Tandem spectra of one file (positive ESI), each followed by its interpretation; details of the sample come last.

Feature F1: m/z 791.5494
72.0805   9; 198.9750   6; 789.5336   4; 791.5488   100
The ion is C40H80NaO13+. Another ion of the same compound would help confirm this. Observed at 1267 s.

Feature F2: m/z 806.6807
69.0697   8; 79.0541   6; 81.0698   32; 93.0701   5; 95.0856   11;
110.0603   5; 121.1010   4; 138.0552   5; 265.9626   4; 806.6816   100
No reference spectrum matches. Formula: undetermined. Low-mass fragments fit 138.0552 C7H8NO2+, 121.1010 C9H13+, 110.0603 C6H8NO+, 95.0856 C7H11+, 93.0701 C7H9+, 81.0698 C6H9+, 79.0541 C6H7+, 69.0697 C5H9+. Observed at 1317 s.

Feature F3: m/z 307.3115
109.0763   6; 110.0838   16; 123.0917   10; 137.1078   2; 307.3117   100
Tentative composition C20H39N2+. Observed at 1020 s.
Annotated peaks: m/z 307.3117 precursor | m/z 137.1078 C8H13N2+ loss of C12H26 | m/z 123.0917 C7H11N2+ loss of C13H28 | m/z 109.0763 C6H9N2+ loss of C14H30

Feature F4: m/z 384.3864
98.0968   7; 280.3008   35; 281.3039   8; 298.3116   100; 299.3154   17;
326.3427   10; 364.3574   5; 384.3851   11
Tentative composition C24H50NO2+. Observed at 1038 s.
Annotated peaks: m/z 384.3851 precursor | m/z 326.3427 C21H44NO+ loss of C3H6O | m/z 298.3116 C19H40NO+ loss of C5H10O | m/z 280.3008 C19H38N+ loss of C5H12O2 | m/z 98.0968 C6H12N+

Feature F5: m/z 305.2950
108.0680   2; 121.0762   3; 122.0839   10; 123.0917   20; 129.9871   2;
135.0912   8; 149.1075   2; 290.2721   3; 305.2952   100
Tentative composition C20H37N2+. Observed at 1321 s.
Annotated peaks: m/z 305.2952 precursor | m/z 290.2721 C19H34N2+• | m/z 149.1075 C9H13N2+ loss of C11H24 | m/z 135.0912 C8H11N2+ loss of C12H26 | m/z 123.0917 C7H11N2+ loss of C13H26 | m/z 122.0839 C7H10N2+• | m/z 121.0762 C7H9N2+ loss of C13H28 | m/z 108.0680 C6H8N2+•

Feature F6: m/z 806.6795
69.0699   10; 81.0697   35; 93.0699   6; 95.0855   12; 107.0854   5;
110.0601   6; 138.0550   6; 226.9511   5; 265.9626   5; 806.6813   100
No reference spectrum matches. Formula: undetermined. Low-mass fragments fit 107.0854 C8H11+, 95.0855 C7H11+, 93.0699 C7H9+, 81.0697 C6H9+, 69.0699 C5H9+. Observed at 1316 s.

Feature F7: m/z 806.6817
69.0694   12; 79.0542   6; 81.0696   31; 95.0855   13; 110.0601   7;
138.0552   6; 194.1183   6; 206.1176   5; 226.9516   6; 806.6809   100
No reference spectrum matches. Formula: undetermined. Low-mass fragments fit 95.0855 C7H11+, 81.0696 C6H9+, 79.0542 C6H7+, 69.0694 C5H9+. Observed at 1300 s.

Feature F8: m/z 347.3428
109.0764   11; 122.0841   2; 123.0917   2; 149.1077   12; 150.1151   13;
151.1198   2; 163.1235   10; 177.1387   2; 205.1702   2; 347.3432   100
Tentative composition C23H43N2+. Observed at 1084 s.
Annotated peaks: m/z 347.3432 precursor | m/z 205.1702 C13H21N2+ loss of C10H22 | m/z 177.1387 C11H17N2+ loss of C12H26 | m/z 163.1235 C10H15N2+ loss of C13H28 | m/z 150.1151 C9H14N2+• | m/z 149.1077 C9H13N2+ loss of C14H30 | m/z 123.0917 C7H11N2+ | m/z 122.0841 C7H10N2+• | m/z 109.0764 C6H9N2+

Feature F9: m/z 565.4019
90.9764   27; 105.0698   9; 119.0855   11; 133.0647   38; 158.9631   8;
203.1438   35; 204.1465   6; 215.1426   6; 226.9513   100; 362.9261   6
Tentative composition C40H53O2+. Some main peaks are unassigned, so the spectrum may be mixed. Observed at 1322 s.

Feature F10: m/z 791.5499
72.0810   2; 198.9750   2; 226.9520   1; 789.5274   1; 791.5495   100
Tentative composition C40H80NaO13+. Another ion of the same compound would help confirm this. Observed at 1270 s.

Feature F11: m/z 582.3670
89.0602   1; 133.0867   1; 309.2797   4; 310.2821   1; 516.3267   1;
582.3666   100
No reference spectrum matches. Formula: undetermined. Low-mass fragments fit 133.0867 C6H13O3+, 89.0602 C4H9O2+. Observed at 1203 s.

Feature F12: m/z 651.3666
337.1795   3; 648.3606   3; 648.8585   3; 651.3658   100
Tentative composition C40H52NaO6+. Observed at 1095 s.

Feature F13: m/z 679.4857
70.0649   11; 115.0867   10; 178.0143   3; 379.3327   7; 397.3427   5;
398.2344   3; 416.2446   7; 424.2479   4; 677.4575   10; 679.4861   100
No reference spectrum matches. Formula: undetermined. Low-mass fragments fit 115.0867 C5H11N2O+, 70.0649 C4H8N+. Commonly read as 70.0649 (proline immonium), though other structures fit. Observed at 1193 s.

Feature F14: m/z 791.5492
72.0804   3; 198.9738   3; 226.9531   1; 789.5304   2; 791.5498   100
Tentative composition C40H80NaO13+. Another ion of the same compound would help confirm this. Observed at 1268 s.

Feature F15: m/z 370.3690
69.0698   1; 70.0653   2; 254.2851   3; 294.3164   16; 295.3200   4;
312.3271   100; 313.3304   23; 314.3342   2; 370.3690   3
Ion C23H48NO2+, likely [M+H]+ of C23H47NO2; structure open. Observed at 1010 s.
Annotated peaks: m/z 370.3690 precursor | m/z 312.3271 C20H42NO+ loss of C3H6O | m/z 294.3164 C20H40N+ loss of C3H8O2

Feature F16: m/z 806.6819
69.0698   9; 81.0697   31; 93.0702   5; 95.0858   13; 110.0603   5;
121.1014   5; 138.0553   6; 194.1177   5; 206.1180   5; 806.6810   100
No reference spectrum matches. Formula: undetermined. Low-mass fragments fit 138.0553 C7H8NO2+, 121.1014 C9H13+, 110.0603 C6H8NO+, 95.0858 C7H11+, 93.0702 C7H9+, 81.0697 C6H9+, 69.0698 C5H9+. Observed at 1318 s.

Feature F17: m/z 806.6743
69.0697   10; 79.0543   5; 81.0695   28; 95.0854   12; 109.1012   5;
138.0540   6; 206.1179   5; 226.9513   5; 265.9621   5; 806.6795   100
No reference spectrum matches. Formula: undetermined. Low-mass fragments fit 109.1012 C8H13+, 95.0854 C7H11+, 81.0695 C6H9+, 79.0543 C6H7+, 69.0697 C5H9+. Observed at 1297 s.

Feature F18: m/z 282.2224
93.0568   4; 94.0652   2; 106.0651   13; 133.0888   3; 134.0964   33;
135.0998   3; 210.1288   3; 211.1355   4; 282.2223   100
[M+H]+ of C20H27N; best candidate, uncertain: N-phenyl-4-(2,4,4-trimethylpentan-2-yl)aniline, CC(C)(C)CC(C)(C)c1ccc(Nc2ccccc2)cc1. Class: Benzene and substituted derivatives. Observed at 1140 s.
Annotated peaks: m/z 282.2223 precursor | m/z 211.1355 C15H17N+• | m/z 210.1288 C15H16N+ loss of C5H12 | m/z 134.0964 C9H12N+ loss of C11H16 | m/z 106.0651 C7H8N+ loss of C13H20 | m/z 94.0652 C6H8N+ loss of C14H20 | m/z 93.0568 C6H7N+•
Possible structures for C20H27N [M+H]+ (probability): N-phenyl-4-(2,4,4-trimethylpentan-2-yl)aniline, CC(C)(C)CC(C)(C)c1ccc(Nc2ccccc2)cc1 (0.56) | DBDPA, CC(C)(C)c1ccc(Nc2ccc(C(C)(C)C)cc2)cc1 (0.10) | 4-(2-methylheptan-2-yl)-N-phenylaniline, CCCCCC(C)(C)c1ccc(Nc2ccccc2)cc1 (0.06) | not listed (0.28)

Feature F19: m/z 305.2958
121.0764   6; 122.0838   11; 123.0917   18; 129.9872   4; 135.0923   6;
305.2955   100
Ion C20H37N2+, likely [M+H]+ of C20H36N2; structure open. Observed at 1320 s.
Annotated peaks: m/z 305.2955 precursor | m/z 135.0923 C8H11N2+ loss of C12H26 | m/z 123.0917 C7H11N2+ loss of C13H26 | m/z 122.0838 C7H10N2+• | m/z 121.0764 C7H9N2+ loss of C13H28

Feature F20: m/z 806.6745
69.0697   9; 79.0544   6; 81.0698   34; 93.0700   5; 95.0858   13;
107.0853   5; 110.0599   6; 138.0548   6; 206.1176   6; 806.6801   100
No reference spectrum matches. Formula: undetermined. Low-mass fragments fit 107.0853 C8H11+, 95.0858 C7H11+, 93.0700 C7H9+, 81.0698 C6H9+, 79.0544 C6H7+, 69.0697 C5H9+. Observed at 1322 s.

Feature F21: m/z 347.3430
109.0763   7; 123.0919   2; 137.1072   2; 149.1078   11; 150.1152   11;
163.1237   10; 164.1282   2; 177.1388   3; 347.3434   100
Tentative composition C23H43N2+. Observed at 1082 s.
Annotated peaks: m/z 347.3434 precursor | m/z 177.1388 C11H17N2+ loss of C12H26 | m/z 163.1237 C10H15N2+ loss of C13H28 | m/z 150.1152 C9H14N2+• | m/z 149.1078 C9H13N2+ loss of C14H30 | m/z 137.1072 C8H13N2+ | m/z 123.0919 C7H11N2+ | m/z 109.0763 C6H9N2+

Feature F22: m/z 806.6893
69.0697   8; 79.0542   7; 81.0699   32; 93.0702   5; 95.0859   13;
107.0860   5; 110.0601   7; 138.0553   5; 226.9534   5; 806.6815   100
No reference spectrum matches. Formula: undetermined. Low-mass fragments fit 138.0553 C7H8NO2+, 107.0860 C8H11+, 95.0859 C7H11+, 93.0702 C7H9+, 81.0699 C6H9+, 79.0542 C6H7+, 69.0697 C5H9+. Observed at 1303 s.

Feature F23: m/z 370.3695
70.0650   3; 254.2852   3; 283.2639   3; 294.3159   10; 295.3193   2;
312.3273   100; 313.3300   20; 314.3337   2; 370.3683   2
Ion C23H48NO2+, likely [M+H]+ of C23H47NO2; structure open. Observed at 1006 s.
Annotated peaks: m/z 370.3683 precursor | m/z 312.3273 C20H42NO+ loss of C3H6O | m/z 294.3159 C20H40N+ loss of C3H8O2

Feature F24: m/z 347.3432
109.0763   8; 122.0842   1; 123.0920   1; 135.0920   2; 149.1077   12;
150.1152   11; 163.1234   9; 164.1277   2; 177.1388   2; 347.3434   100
Tentative composition C23H43N2+. Observed at 1086 s.
Annotated peaks: m/z 347.3434 precursor | m/z 177.1388 C11H17N2+ loss of C12H26 | m/z 163.1234 C10H15N2+ loss of C13H28 | m/z 150.1152 C9H14N2+• | m/z 149.1077 C9H13N2+ loss of C14H30 | m/z 135.0920 C8H11N2+ | m/z 123.0920 C7H11N2+ | m/z 122.0842 C7H10N2+• | m/z 109.0763 C6H9N2+

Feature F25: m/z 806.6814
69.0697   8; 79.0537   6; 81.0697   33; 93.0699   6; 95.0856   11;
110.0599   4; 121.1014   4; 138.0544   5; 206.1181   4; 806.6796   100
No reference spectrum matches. Formula: undetermined. Low-mass fragments fit 121.1014 C9H13+, 95.0856 C7H11+, 93.0699 C7H9+, 81.0697 C6H9+, 79.0537 C6H7+, 69.0697 C5H9+. Observed at 1306 s.

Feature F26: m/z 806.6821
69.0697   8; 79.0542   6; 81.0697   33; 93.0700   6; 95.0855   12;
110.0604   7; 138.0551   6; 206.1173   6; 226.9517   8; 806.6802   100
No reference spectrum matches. Formula: undetermined. Low-mass fragments fit 110.0604 C6H8NO+, 95.0855 C7H11+, 93.0700 C7H9+, 81.0697 C6H9+, 79.0542 C6H7+, 69.0697 C5H9+. Observed at 1301 s.

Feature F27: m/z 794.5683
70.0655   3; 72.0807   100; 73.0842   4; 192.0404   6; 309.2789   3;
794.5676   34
[M+Na]+ of C43H82NO8P; probably CCCCCCCCC=CCCCCCCCC(=O)OCC(COP(=O)(O)OCCN(C)C)OC(=O)CCCCCCCC=CCCCCCCCC or a near isomer. Class: Glycerophospholipids. Observed at 1175 s.
Annotated peaks: m/z 794.5676 precursor | m/z 192.0404 C4H12NNaO4P+ | m/z 72.0807 C4H10N+
Possible structures for C43H82NO8P [M+Na]+ (probability): CCCCCCCCC=CCCCCCCCC(=O)OCC(COP(=O)(O)OCCN(C)C)OC(=O)CCCCCCCC=CCCCCCCCC (0.31) | PE-NMe2(22:1(13Z)/14:1(9Z)), CCCCC=CCCCCCCCC(=O)OC(COC(=O)CCCCCCCCCCCC=CCCCCCCCC)COP(=O)(O)OCCN(C)C (0.06) | PE-NMe2(16:1(9Z)/20:1(11Z)), CCCCCCC=CCCCCCCCC(=O)OCC(COP(=O)(O)OCCN(C)C)OC(=O)CCCCCCCCCC=CCCCCCCCC (0.06) | PE-NMe2(20:1(11Z)/16:1(9Z)), CCCCCCC=CCCCCCCCC(=O)OC(COC(=O)CCCCCCCCCC=CCCCCCCCC)COP(=O)(O)OCCN(C)C (0.05) | PE-NMe2(14:1(9Z)/22:1(13Z)), CCCCC=CCCCCCCCC(=O)OCC(COP(=O)(O)OCCN(C)C)OC(=O)CCCCCCCCCCCC=CCCCCCCCC (0.05) | not listed (0.47)

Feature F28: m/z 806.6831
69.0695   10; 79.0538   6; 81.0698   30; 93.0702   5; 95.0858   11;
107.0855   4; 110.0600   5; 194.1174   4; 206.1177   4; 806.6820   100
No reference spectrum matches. Formula: undetermined. Low-mass fragments fit 107.0855 C8H11+, 95.0858 C7H11+, 93.0702 C7H9+, 81.0698 C6H9+, 79.0538 C6H7+, 69.0695 C5H9+. Observed at 1305 s.

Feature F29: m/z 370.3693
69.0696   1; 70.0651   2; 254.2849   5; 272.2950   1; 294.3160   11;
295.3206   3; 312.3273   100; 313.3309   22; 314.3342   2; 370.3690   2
Ion C23H48NO2+, likely [M+H]+ of C23H47NO2; structure open. Observed at 1007 s.
Annotated peaks: m/z 370.3690 precursor | m/z 312.3273 C20H42NO+ loss of C3H6O | m/z 294.3160 C20H40N+ loss of C3H8O2 | m/z 254.2849 C17H36N+ loss of C6H12O2

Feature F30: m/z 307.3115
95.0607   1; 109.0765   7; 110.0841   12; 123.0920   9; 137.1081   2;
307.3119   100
Tentative composition C20H39N2+. Observed at 1025 s.
Annotated peaks: m/z 307.3119 precursor | m/z 137.1081 C8H13N2+ loss of C12H26 | m/z 123.0920 C7H11N2+ loss of C13H28 | m/z 109.0765 C6H9N2+ loss of C14H30 | m/z 95.0607 C5H7N2+

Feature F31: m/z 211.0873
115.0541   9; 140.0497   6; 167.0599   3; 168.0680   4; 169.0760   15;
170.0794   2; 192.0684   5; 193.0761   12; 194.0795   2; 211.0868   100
Tentatively 1-acetyl beta carboline, CC(=O)c1nccc2c1[nH]c1ccccc12 or a related isomer (C13H10N2O, [M+H]+). Observed at 725 s.
Annotated peaks: m/z 211.0868 precursor | m/z 193.0761 C13H9N2+ loss of H2O | m/z 192.0684 C13H8N2+• | m/z 169.0760 C11H9N2+ loss of C2H2O | m/z 168.0680 C11H8N2+• | m/z 167.0599 C11H7N2+ loss of C2H4O | m/z 140.0497 C10H6N+ loss of C3H5NO | m/z 115.0541 C9H7+ loss of C4H4N2O
Possible structures for C13H10N2O [M+H]+ (probability): 1-acetyl beta carboline, CC(=O)c1nccc2c1[nH]c1ccccc12 (0.48) | 1-(1H-perimidin-2-yl)ethanone, CC(=O)C1=Nc2cccc3cccc(c23)N1 (0.06) | 1-(9H-pyrido[3,4-b]indol-4-yl)ethanone, CC(=O)c1cncc2[nH]c3ccccc3c12 (0.03) | not listed (0.43)

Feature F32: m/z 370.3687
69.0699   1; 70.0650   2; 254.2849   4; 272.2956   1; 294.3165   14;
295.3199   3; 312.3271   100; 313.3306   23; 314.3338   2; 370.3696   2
Ion C23H48NO2+, likely [M+H]+ of C23H47NO2; structure open. Observed at 1009 s.
Annotated peaks: m/z 370.3696 precursor | m/z 312.3271 C20H42NO+ loss of C3H6O | m/z 294.3165 C20H40N+ loss of C3H8O2 | m/z 254.2849 C17H36N+ loss of C6H12O2

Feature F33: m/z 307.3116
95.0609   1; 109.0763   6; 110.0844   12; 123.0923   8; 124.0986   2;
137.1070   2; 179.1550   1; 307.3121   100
Tentative composition C20H39N2+. Observed at 1021 s.
Annotated peaks: m/z 307.3121 precursor | m/z 179.1550 C11H19N2+ loss of C9H20 | m/z 137.1070 C8H13N2+ loss of C12H26 | m/z 123.0923 C7H11N2+ loss of C13H28 | m/z 109.0763 C6H9N2+ loss of C14H30 | m/z 95.0609 C5H7N2+

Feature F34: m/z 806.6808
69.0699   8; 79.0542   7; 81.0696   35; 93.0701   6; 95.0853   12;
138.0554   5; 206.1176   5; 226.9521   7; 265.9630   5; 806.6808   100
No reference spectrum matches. Formula: undetermined. Low-mass fragments fit 138.0554 C7H8NO2+, 95.0853 C7H11+, 93.0701 C7H9+, 81.0696 C6H9+, 79.0542 C6H7+, 69.0699 C5H9+. Observed at 1314 s.

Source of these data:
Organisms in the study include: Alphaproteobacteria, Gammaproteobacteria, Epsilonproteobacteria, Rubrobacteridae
Instrument: maXis
Preparation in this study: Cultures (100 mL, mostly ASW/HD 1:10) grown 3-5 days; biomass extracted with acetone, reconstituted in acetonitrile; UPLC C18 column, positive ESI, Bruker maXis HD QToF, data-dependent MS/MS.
Sample metadata: method: C18 reversed phase, positive ESI, maXis QToF; material: bacterial cells; extract: acetone extract of biomass
Study: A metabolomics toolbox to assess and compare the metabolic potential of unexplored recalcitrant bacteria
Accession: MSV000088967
